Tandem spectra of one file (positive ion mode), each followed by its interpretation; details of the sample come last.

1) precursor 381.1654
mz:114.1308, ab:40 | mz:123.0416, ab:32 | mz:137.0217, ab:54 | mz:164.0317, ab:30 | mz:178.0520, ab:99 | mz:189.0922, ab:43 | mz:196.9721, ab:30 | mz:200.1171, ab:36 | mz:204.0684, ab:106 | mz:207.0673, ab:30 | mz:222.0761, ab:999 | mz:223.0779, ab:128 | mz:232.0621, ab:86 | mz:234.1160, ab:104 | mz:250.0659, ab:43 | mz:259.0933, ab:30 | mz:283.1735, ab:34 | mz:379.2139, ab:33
Ion C18H25N2O7+, likely [M+H]+ of C18H24N2O7; structure open. Class: Carboxylic acids and derivatives. (p = 0.75). tR 3.2 min.
Assigned peaks: 189.0922: C12H13O2+ (loss of C6H12N2O5) | 204.0684: C14H8N2+• | 222.0761: C11H12NO4+ (loss of C7H13NO3) | 232.0621: C12H10NO4+ (loss of C6H15NO3) | 234.1160: C16H14N2+•

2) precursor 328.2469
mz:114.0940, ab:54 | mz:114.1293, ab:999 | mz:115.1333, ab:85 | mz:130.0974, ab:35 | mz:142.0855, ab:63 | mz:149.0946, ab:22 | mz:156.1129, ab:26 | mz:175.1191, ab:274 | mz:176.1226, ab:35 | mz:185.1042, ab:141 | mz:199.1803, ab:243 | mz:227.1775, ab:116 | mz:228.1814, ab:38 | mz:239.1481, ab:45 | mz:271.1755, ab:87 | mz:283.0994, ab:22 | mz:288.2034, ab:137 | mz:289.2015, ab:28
Ion formula probably C18H34NO4+. This scan alone may not settle the call. Much of the strong signal is not assigned to this ion. tR 3.3 min.

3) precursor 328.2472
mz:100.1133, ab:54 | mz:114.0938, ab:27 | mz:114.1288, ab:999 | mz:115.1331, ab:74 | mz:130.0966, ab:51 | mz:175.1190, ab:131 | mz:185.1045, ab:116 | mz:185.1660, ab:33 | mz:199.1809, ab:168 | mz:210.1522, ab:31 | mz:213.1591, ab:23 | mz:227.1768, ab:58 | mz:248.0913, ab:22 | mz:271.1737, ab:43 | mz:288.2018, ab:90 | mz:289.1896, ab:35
Ion formula probably C18H34NO4+. This scan alone may not settle the call. (p = 0.80). tR 3.3 min.
Assigned peaks: 114.1288: C7H16N+

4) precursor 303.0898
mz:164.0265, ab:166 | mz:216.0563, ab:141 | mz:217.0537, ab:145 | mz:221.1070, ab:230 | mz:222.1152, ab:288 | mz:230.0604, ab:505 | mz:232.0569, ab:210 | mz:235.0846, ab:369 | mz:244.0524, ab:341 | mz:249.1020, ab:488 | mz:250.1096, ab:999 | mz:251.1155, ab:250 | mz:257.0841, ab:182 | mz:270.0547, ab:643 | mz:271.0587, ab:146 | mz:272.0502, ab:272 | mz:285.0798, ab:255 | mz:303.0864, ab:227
Precursor loses H2O to 285.0798, CH2O2 to 257.0841. Ranked ion formulas (unconfirmed): C16H16ClN2O2+, score 0.57. The first would be C16H15ClN2O2 as [M+H]+. If C16H16ClN2O2+: peaks explained: 285.0798 C16H14ClN2O+, 257.0841 C15H14ClN2+, 249.1020 C16H13N2O+, 244.0524 C14H11ClNO+, 221.1070 C15H13N2+, 217.0537 C12H10ClN2+, 164.0265 C9H7ClN+. tR 3.3 min.

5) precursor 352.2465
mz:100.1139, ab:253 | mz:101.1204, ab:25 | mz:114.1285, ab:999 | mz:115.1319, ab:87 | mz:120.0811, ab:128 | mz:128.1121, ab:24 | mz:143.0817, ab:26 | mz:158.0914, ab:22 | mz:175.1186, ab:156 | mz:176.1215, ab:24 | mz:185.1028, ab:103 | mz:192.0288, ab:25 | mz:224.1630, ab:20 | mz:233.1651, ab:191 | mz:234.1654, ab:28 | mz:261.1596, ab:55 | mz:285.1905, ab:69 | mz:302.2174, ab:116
Ion formula probably C20H34NO4+. This scan alone may not settle the call. (p = 0.58). tR 3.4 min.

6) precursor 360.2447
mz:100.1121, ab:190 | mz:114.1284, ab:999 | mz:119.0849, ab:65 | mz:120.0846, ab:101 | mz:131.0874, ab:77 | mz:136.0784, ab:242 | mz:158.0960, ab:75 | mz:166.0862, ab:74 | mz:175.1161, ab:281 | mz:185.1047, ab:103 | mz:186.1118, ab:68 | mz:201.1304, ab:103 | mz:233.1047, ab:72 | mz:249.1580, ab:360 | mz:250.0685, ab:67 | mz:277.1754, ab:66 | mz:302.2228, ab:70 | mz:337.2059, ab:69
By mass alone: 158.0960 C11H12N+, 119.0849 C9H11+, 114.1284 C7H16N+, 100.1121 C6H14N+. tR 3.4 min.

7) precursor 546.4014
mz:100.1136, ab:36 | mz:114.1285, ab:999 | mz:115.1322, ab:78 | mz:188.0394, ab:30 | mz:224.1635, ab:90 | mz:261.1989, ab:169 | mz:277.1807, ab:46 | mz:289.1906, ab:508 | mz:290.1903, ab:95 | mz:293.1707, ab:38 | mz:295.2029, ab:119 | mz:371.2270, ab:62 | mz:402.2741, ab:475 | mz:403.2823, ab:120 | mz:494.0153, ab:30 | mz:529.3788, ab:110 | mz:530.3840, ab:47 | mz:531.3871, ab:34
Precursor loses NH3 to 529.3788. By mass alone: 114.1285 C7H16N+. tR 3.5 min.

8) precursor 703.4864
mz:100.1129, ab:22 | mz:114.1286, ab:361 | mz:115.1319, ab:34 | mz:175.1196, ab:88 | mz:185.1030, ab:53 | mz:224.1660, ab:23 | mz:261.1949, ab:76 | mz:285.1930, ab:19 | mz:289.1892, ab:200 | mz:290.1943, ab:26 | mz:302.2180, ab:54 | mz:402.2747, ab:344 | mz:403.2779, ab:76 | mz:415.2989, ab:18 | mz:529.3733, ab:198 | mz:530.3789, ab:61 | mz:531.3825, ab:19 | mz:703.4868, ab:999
Ion formula probably C36H63N8O6+. (p = 0.67). tR 3.5 min.
Assigned peaks: 100.1129: C6H14N+ | 114.1286: C7H16N+ | 175.1196: C6H15N4O2+ | 185.1030: C7H13N4O2+ | 224.1660: C13H22NO2+ | 285.1930: C13H25N4O3+ | 289.1892: C13H21N8+ | 402.2747: C23H36N3O3+ | 415.2989: C14H39N8O6+ | 703.4868: C36H63N8O6+ (precursor)
Candidates for C36H62N8O6 [M+H]+, with the chance of each: 17% CCC(C)C(C(=O)NC(CCCN=C(N)N)C(=O)O)N(C)C(=O)C(CC(C)C)NC(=O)C(Cc1ccccc1)NC(=O)C(CC(C)C)N(C)C | 83% none of these

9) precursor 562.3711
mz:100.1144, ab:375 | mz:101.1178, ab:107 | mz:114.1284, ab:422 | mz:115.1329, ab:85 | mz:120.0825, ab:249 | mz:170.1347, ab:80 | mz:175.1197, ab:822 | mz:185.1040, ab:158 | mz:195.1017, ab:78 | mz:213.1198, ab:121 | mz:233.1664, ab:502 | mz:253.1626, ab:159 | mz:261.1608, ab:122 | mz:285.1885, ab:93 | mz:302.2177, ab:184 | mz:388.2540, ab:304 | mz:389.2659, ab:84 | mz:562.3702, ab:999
Ion formula probably C28H48N7O5+. (p = 0.69). tR 3.5 min.
Assigned peaks: 114.1284: C7H16N+ | 175.1197: C6H15N4O2+ | 185.1040: C7H13N4O2+ | 195.1017: C11H15O3+ | 213.1198: C5H17N4O5+ | 233.1664: C14H21N2O+ | 253.1626: C7H21N6O4+ | 261.1608: C15H21N2O2+ | 285.1885: C8H25N6O5+ | 302.2177: C13H28N5O3+ | 388.2540: C17H34N5O5+ (loss of C11H14N2) | 389.2659: C20H33N6O2+ (loss of C8H15NO3) | 562.3702: C28H48N7O5+ (precursor)

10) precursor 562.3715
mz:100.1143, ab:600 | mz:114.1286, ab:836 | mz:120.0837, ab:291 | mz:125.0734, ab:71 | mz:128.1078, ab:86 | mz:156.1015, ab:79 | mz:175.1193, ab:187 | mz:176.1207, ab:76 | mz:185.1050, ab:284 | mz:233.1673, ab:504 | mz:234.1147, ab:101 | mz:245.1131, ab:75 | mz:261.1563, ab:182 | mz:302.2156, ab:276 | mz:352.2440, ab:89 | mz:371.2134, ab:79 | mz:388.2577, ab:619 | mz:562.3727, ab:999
Ion formula probably C28H48N7O5+. (p = 0.69). tR 3.5 min.
Assigned peaks: 114.1286: C7H16N+ | 128.1078: C7H14NO+ | 156.1015: C8H14NO2+ | 175.1193: C6H15N4O2+ | 234.1147: C16H14N2+• | 245.1131: C10H17N2O5+ | 261.1563: C10H21N4O4+ | 371.2134: C25H27N2O+ (loss of C3H21N5O4) | 388.2577: C17H34N5O5+ (loss of C11H14N2) | 562.3727: C28H48N7O5+ (precursor)

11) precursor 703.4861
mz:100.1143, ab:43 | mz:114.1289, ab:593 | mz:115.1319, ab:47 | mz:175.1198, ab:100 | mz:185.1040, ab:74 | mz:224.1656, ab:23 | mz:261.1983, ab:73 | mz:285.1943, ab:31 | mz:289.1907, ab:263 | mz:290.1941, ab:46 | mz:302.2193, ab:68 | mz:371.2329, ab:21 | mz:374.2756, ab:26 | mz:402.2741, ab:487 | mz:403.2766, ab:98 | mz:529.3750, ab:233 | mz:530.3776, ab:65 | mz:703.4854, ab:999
Ion formula probably C36H63N8O6+. (p = 0.67). tR 3.6 min.
Assigned peaks: 114.1289: C7H16N+ | 175.1198: C6H15N4O2+ | 185.1040: C7H13N4O2+ | 289.1907: C17H25N2O2+ | 302.2193: C13H28N5O3+ | 529.3750: C30H49N4O4+ (loss of C6H14N4O2) | 703.4854: C36H63N8O6+ (precursor)
Candidates for C36H62N8O6 [M+H]+, with the chance of each: 17% CCC(C)C(C(=O)NC(CCCN=C(N)N)C(=O)O)N(C)C(=O)C(CC(C)C)NC(=O)C(Cc1ccccc1)NC(=O)C(CC(C)C)N(C)C | 83% none of these

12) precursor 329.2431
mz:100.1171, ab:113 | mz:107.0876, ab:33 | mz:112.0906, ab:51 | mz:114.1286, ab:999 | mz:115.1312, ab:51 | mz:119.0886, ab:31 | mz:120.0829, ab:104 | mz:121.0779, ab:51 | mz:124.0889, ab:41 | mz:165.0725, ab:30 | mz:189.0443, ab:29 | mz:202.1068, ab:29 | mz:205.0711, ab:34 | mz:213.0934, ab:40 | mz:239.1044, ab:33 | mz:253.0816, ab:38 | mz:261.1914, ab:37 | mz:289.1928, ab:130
Ion formula probably C17H33N2O4+. (p = 0.58). tR 3.7 min.
Assigned peaks: 114.1286: C7H16N+

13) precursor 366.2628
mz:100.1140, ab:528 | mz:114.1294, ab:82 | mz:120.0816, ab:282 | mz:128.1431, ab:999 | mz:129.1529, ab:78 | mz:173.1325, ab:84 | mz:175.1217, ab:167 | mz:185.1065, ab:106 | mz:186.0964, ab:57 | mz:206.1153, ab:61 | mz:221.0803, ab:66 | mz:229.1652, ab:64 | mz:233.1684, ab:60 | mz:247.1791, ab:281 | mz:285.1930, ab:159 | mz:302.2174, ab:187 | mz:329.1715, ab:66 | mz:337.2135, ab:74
Ion formula probably C21H36NO4+. (p = 0.69). tR 3.8 min.
Assigned peaks: 120.0816: C8H10N+ | 128.1431: C8H18N+ | 173.1325: C13H17+ (loss of C8H19NO4)

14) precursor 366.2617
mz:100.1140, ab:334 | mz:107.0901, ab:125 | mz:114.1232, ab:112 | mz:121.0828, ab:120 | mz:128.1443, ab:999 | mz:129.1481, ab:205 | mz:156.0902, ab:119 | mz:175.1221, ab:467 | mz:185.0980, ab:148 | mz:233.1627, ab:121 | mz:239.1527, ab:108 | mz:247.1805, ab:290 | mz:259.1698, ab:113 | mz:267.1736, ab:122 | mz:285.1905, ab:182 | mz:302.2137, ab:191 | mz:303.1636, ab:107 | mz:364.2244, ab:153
Ion formula probably C21H36NO4+. This scan alone may not settle the call. Much of the strong signal is not assigned to this ion. tR 3.8 min.

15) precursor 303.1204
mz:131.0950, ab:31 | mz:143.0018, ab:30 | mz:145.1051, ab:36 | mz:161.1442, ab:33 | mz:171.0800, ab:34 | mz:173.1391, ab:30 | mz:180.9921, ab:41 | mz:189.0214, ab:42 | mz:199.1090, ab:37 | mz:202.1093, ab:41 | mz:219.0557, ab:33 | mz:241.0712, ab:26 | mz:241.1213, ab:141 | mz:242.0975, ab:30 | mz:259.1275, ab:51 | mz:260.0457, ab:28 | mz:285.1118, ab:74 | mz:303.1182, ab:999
Precursor loses H2O to 285.1118, C5H8O4 to 171.0800. By mass alone: 173.1391 C7H17N4O+. tR 3.9 min.

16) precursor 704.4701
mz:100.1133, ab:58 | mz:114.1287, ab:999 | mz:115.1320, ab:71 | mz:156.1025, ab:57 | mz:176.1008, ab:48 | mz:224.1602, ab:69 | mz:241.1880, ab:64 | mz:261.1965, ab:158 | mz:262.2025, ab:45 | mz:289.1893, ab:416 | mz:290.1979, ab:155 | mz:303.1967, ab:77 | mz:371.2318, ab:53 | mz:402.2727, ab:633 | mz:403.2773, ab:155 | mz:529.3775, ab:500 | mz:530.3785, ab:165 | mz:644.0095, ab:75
By mass alone: 156.1025 C8H14NO2+, 114.1287 C7H16N+. tR 3.9 min.

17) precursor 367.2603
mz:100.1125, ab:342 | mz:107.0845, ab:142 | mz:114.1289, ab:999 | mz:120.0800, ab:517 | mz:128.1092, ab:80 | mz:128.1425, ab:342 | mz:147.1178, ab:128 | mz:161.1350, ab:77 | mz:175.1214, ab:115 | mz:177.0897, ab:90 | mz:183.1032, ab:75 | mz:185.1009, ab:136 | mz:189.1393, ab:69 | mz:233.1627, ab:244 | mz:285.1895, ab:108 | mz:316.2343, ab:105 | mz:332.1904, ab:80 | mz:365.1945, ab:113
By mass alone: 147.1178 C11H15+, 100.1125 C6H14N+. tR 4.0 min.

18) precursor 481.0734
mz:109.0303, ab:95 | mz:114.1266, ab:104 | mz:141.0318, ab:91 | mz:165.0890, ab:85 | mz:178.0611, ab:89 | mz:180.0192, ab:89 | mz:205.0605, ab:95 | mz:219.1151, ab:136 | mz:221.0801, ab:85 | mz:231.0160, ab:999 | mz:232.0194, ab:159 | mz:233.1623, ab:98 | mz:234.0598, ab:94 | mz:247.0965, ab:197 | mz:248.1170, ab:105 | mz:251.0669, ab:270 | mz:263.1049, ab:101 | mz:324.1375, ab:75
Ion C20H21N2O8S2+, likely [M+H]+ of C20H20N2O8S2; structure open. This scan alone may not settle the call. (p = 0.76). tR 4.1 min.
Assigned peaks: 205.0605: C10H9N2O3+ | 221.0801: C12H13O4+ | 234.0598: C12H12NO2S+ | 247.0965: C14H15O4+ | 248.1170: C13H16N2O3+•
Candidates for C20H20N2O8S2 [M+H]+, with the chance of each: 13% Gliovirin, COc1ccc(C2SSC34CC56OC5C=CC(O)C6ON3C(=O)C2NC4=O)c(O)c1OC | 4% COc1ccc(C2SC3NC(=O)C4(CC56OC5C=CC(O)C6ON4C3=O)S2)c(O)c1OC | 83% none of these

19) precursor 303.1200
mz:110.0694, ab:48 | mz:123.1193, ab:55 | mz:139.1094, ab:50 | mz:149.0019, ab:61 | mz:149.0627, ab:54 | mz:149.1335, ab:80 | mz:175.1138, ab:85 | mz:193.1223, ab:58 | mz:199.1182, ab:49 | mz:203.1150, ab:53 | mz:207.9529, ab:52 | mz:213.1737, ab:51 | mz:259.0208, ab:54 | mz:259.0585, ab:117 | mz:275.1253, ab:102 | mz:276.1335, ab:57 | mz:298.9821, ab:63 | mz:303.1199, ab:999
Ion formula C15H20NaO5+; adduct and structure open. tR 4.2 min.

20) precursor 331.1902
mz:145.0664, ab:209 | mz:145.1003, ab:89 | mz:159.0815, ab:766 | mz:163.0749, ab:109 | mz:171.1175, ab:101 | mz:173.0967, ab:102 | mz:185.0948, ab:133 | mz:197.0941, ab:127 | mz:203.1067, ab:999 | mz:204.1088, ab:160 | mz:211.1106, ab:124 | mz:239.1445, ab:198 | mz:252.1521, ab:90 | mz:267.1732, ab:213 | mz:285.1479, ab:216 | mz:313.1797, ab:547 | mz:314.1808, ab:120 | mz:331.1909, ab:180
[M+H]+ of C20H26O4; probably 15-Hydroxy-7-oxodehydroabietic acid, CC(C)(O)c1ccc2c(c1)C(=O)CC1C(C)(C(=O)O)CCCC21C or a near isomer. Class: Prenol lipids. (p = 0.75). tR 4.5 min.
Assigned peaks: 159.0815: C11H11O+ (loss of C9H16O3) | 163.0749: C10H11O2+ (loss of C10H16O2) | 171.1175: C13H15+ (loss of C7H12O4) | 173.0967: C12H13O+ (loss of C8H14O3) | 203.1067: C13H15O2+ (loss of C7H12O2) | 239.1445: C17H19O+ (loss of C3H8O3) | 285.1479: C18H21O3+ (loss of C2H6O) | 313.1797: C20H25O3+ (loss of H2O) | 331.1909: C20H27O4+ (precursor)
Candidates for C20H26O4 [M+H]+, with the chance of each: 47% 15-Hydroxy-7-oxodehydroabietic acid, CC(C)(O)c1ccc2c(c1)C(=O)CC1C(C)(C(=O)O)CCCC21C | 3% CC(CO)c1ccc2c(c1)C(=O)CC1C(C)(C(=O)O)CCCC21C (in silico) | 50% none of these

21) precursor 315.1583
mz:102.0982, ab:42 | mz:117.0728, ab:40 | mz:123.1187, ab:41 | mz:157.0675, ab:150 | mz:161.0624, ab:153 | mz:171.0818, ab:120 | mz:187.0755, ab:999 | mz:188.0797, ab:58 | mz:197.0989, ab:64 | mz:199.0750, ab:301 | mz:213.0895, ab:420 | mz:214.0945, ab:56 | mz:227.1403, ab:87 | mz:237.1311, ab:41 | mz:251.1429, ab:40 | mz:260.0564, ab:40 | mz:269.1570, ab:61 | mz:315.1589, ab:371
Ion formula probably C19H23O4+. This scan alone may not settle the call. (p = 0.85). tR 4.7 min.
Assigned peaks: 187.0755: C12H11O2+ (loss of C7H12O2) | 199.0750: C13H11O2+ (loss of C6H12O2) | 315.1589: C19H23O4+ (precursor)

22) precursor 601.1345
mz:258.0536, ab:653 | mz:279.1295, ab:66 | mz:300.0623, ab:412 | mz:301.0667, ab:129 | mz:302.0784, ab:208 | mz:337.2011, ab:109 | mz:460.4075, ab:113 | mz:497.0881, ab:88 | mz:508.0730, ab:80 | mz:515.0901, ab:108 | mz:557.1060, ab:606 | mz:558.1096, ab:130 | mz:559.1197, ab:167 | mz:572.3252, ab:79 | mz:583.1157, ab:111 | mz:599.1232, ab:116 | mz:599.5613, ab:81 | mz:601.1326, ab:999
[M+H]+ of C32H24O12; best candidate, uncertain: CC(=O)Cc1cc(=O)c2c(O)c3c(O)cc(O)c(-c4c(O)cc(O)c5c(O)c6c(=O)cc(CC(C)O)oc6cc45)c3cc2o1. Class: Naphthopyrans. (p = 0.66). tR 4.7 min.
Assigned peaks: 258.0536: C14H10O5+• | 300.0623: C16H12O6+• | 302.0784: C16H14O6+• | 497.0881: C28H17O9+ (loss of C4H8O3) | 557.1060: C30H21O11+ (loss of C2H4O) | 601.1326: C32H25O12+ (precursor)
Candidates for C32H24O12 [M+H]+, with the chance of each: 66% CC(=O)Cc1cc(=O)c2c(O)c3c(O)cc(O)c(-c4c(O)cc(O)c5c(O)c6c(=O)cc(CC(C)O)oc6cc45)c3cc2o1 | 34% none of these

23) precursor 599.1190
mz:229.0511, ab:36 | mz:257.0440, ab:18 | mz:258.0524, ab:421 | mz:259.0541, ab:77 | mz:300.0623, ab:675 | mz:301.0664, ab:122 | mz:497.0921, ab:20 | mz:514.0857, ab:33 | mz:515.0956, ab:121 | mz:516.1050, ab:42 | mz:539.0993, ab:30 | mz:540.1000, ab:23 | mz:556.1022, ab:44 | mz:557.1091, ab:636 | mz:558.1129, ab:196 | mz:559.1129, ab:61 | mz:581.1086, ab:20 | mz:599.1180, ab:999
Ion formula probably C32H23O12+. Class: Naphthopyrans. (p = 0.82). tR 4.8 min.
Assigned peaks: 229.0511: C13H9O4+ | 258.0524: C14H10O5+• | 300.0623: C16H12O6+• | 515.0956: C28H19O10+ (loss of C4H4O2) | 539.0993: C30H19O10+ (loss of C2H4O2) | 557.1091: C30H21O11+ (loss of C2H2O) | 599.1180: C32H23O12+ (precursor)

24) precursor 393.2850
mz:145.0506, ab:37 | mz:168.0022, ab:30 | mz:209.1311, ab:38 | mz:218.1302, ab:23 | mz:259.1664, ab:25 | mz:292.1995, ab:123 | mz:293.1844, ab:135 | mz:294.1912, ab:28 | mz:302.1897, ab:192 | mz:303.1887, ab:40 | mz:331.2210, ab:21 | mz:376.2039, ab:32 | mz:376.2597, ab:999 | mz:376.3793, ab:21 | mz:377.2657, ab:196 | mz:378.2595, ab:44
Ion formula probably C21H37N4O3+. Another ion of the same compound would help confirm this. (p = 0.88). tR 5.2 min.
Assigned peaks: 302.1897: C19H26O3+• | 376.2597: C21H34N3O3+ (loss of NH3)

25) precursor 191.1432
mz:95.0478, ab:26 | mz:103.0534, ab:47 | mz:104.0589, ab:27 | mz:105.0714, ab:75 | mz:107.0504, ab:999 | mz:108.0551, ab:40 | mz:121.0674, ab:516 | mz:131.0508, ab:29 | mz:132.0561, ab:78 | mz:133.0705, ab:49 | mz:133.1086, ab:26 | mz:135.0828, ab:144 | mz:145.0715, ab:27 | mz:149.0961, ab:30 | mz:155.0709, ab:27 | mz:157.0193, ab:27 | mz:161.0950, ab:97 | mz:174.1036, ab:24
Ion formula C13H19O+; adduct and structure open. This scan alone may not settle the call. tR 5.3 min.

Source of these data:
Species: Trachymyrmex septentrionalis fungus garden with fungus
MS platform: maXis
Method: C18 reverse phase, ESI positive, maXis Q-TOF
Material: fungus garden
Extract: dichloromethane-methanol 2:1
Strain: JKS1884
Study: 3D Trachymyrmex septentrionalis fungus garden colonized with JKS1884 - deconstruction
